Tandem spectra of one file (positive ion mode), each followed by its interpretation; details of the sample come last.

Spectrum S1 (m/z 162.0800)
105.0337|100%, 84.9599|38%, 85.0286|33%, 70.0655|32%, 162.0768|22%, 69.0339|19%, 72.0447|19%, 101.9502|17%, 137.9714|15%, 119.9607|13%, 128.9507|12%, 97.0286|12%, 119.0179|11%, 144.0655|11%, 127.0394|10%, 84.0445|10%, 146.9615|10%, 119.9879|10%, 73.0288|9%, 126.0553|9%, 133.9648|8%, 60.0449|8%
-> By mass alone: 70.0655 C4H8N+. Often a marker: 70.0655 (proline immonium); isomers are possible. Retention time: 16 s.

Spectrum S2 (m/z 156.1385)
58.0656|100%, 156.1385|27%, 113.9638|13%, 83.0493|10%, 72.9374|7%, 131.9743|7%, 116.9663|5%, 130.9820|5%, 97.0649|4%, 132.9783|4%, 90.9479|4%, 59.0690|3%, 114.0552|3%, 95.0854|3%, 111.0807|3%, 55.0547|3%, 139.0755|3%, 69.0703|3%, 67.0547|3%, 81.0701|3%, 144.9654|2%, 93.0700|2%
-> [M+H]+ of C9H17NO, probably Triacetonamine, CC1(C)CC(=O)CC(C)(C)N1. Likely class: Piperidines. Retention time: 22 s.
Structure candidates for C9H17NO [M+H]+, most likely first: Triacetonamine, CC1(C)CC(=O)CC(C)(C)N1, p=0.83; none of these, p=0.17
Peak formulas, by exact mass: 156.1385 = C9H18NO+ (precursor); 97.0649 = C6H9O+ (C3H9N lost); 83.0493 = C5H7O+ (C4H11N lost); 58.0656 = C3H8N+ (C6H10O lost)

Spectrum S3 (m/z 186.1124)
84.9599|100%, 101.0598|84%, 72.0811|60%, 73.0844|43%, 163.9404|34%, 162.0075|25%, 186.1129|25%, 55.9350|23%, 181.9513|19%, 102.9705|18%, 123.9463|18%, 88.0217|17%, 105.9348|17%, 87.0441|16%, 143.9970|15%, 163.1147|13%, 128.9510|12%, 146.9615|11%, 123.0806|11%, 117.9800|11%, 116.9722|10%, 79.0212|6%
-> Best ion formula, uncertain: C9H16NO3+. The call may need more than this one scan. Much of the strong signal is not assigned to this ion. Retention time: 146 s.

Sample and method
MS platform: Q Exactive
Study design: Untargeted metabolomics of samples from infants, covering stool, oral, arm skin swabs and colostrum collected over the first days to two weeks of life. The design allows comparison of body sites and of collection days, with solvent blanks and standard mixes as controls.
Run type: blank
Method: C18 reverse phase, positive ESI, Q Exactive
